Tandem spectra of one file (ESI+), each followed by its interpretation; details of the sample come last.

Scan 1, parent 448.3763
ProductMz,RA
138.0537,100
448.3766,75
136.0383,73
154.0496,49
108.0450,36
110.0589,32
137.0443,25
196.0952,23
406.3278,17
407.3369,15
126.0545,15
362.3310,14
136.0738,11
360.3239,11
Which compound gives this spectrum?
Precursor loses C3H6 to 406.3278. By mass alone: 154.0496 C7H8NO3+. RT 612 s.

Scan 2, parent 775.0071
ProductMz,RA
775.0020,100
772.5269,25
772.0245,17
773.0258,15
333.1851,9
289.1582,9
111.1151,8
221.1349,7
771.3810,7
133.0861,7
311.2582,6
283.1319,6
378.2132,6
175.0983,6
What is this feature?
By mass alone: 133.0861 C6H13O3+. RT 536 s.

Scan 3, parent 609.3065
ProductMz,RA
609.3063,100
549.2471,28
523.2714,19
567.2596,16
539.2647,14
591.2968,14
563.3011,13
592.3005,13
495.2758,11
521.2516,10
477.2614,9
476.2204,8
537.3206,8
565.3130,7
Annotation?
Precursor loses H2O to 591.2968, C3H6 to 567.2596, CH2O2 to 563.3011, C5H8O4 to 477.2614. Candidate ion formulas, none certain: C36H41N4O5+, score 0.23. RT 542 s.

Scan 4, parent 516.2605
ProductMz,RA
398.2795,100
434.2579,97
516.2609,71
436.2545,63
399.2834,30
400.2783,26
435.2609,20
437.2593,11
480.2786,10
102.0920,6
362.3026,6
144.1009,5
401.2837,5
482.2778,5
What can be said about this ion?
Tentatively Columbamide F, COCC(COC(C)=O)N(C)C(=O)CCC=CCCCCC(Cl)CCCCCCCCCl or a related isomer (C25H45Cl2NO4, [M+Na]+). Class: Fatty Acyls. Another ion of the same compound would help confirm this. (p = 0.51). RT 523 s.
Peak formulas, by exact mass: 102.0920 = C5H12NO+; 144.1009 = C7H14NO2+; 434.2579 = C23H42Cl2NO2+; 516.2609 = C25H45Cl2NNaO4+ (precursor)

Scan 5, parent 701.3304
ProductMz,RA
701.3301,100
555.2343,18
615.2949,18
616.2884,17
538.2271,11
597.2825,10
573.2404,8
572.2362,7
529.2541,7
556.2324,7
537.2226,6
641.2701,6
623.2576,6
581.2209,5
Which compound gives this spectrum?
C40H46N4NaO6+; most likely C40H46N4O6 as [M+Na]+. No structure assigned. Another ion of the same compound would help confirm this. (p = 0.87). RT 591 s.
Peak formulas, by exact mass: 538.2271 = C30H33N3NaO5+; 555.2343 = C33H32N4NaO3+; 572.2362 = C35H35NNaO5+; 641.2701 = C37H38N4NaO5+; 701.3301 = C40H46N4NaO6+ (precursor)

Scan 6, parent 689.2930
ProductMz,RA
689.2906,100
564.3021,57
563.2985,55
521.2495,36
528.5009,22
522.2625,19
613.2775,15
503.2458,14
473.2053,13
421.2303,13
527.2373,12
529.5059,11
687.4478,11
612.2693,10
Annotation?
Best ion formula, uncertain: C38H42N4NaO7+. Another ion of the same compound would help confirm this. RT 555 s.

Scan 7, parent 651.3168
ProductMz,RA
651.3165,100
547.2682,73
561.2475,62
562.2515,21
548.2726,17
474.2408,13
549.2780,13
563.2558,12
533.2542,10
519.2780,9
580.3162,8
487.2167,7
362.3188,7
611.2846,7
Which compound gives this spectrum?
Best ion formula, uncertain: C38H43N4O6+. Class: Tetrapyrroles and derivatives. (p = 0.75). RT 484 s.
Peak formulas, by exact mass: 474.2408 = C33H32NO2+; 487.2167 = C36H27N2+; 533.2542 = C33H33N4O3+; 547.2682 = C34H35N4O3+; 561.2475 = C34H33N4O4+; 563.2558 = C38H33N3O2+•; 580.3162 = C36H42N3O4+; 611.2846 = C35H39N4O6+; 651.3165 = C38H43N4O6+ (precursor)
Candidates for C38H42N4O6 [M+H]+, with the chance of each: C=CCOC(=O)CCC1C2=C3c4[nH]c(c(C)c4C(=O)C3C(=O)OC)C=c3[nH]c(c(C=O)c3CC)=Cc3[nH]c(c(C)c3CC)C=C(N2)C1C (0.10); CCc1c(C)c2cc3[nH]c(cc4nc(c5c6nc(cc1[nH]2)C(C)=C6C1(C5)OCCO1)C(CCC(=O)OC)C4C)c(C)c3C=CC(=O)OC (0.04); COC(=O)CCc1c(C)c2cc3nc(cc4nc(cc5[nH]c(cc1[nH]2)c(CCC(=O)OC)c5C)C(CC(C)=O)=C4C)C(CC(C)=O)=C3C (0.03); other (0.83)

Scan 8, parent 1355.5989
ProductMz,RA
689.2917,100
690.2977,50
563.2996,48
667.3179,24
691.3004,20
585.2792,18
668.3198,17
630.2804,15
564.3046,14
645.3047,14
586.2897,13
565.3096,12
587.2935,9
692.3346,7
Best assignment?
Best ion formula, uncertain: C76H84N8NaO14+. Another ion of the same compound would help confirm this. Some main peaks are unassigned, so the spectrum may be mixed. RT 555 s.

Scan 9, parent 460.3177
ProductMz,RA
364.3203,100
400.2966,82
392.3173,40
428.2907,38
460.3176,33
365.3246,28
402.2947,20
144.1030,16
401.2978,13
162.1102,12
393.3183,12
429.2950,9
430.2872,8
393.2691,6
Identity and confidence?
C25H47ClNO4+; most likely C25H46ClNO4 as [M+H]+. No structure assigned. Another ion of the same compound would help confirm this. (p = 0.73). RT 508 s.
Peak formulas, by exact mass: 364.3203 = C23H42NO2+; 400.2966 = C23H43ClNO2+; 428.2907 = C24H43ClNO3+; 460.3176 = C25H47ClNO4+ (precursor)

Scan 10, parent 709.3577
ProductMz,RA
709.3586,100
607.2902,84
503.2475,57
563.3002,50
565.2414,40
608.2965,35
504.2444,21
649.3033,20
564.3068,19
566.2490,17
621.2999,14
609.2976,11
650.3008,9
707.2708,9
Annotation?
Precursor loses C6H10O4 to 563.3002. RT 622 s.

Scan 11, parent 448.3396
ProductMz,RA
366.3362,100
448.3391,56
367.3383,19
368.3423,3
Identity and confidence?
Candidate ion formulas, none certain: C27H46NO4+, score 0.14. RT 550 s.

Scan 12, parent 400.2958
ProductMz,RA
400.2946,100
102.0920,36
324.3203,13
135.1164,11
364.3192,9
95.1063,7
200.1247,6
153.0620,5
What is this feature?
Precursor loses HCl to 364.3192. By mass alone: 135.1164 C10H15+. RT 506 s.

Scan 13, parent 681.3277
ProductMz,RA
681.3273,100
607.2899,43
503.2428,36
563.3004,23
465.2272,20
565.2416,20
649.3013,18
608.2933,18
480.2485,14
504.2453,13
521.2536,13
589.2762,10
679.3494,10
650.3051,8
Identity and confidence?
Precursor loses CH4O to 649.3013. RT 595 s.

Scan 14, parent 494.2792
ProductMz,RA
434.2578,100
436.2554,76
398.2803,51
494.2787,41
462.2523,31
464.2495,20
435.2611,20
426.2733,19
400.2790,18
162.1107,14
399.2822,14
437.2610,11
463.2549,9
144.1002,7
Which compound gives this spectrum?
Tentatively Columbamide F, COCC(COC(C)=O)N(C)C(=O)CCC=CCCCCC(Cl)CCCCCCCCCl or a related isomer (C25H45Cl2NO4, [M+H]+). Class: Fatty Acyls. (p = 0.52). RT 522 s.
Peak formulas, by exact mass: 398.2803 = C23H41ClNO2+; 426.2733 = C24H41ClNO3+; 434.2578 = C23H42Cl2NO2+; 462.2523 = C24H42Cl2NO3+; 494.2787 = C25H46Cl2NO4+ (precursor)
Candidates for C25H45Cl2NO4 [M+H]+, with the chance of each: Columbamide F, COCC(COC(C)=O)N(C)C(=O)CCC=CCCCCC(Cl)CCCCCCCCCl (0.22); other (0.78)

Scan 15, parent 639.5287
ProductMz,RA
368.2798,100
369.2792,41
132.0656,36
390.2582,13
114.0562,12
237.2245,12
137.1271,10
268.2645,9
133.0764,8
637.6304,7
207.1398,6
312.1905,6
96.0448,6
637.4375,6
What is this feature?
By mass alone: 132.0656 C5H10NO3+, 96.0448 C5H6NO+. Candidate ion formulas, none certain: C37H71N2O6+, score 0.10. RT 642 s.

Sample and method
Source: Alcyonacea (coral)
MS platform: maXis 4G
Preparation in this study: Extracts analysed on a maXis 4G Q-TOF mass spectrometer.
This injection: material: coral extract; method: maXis 4G, LC-MS/MS
Data set: SIO coral
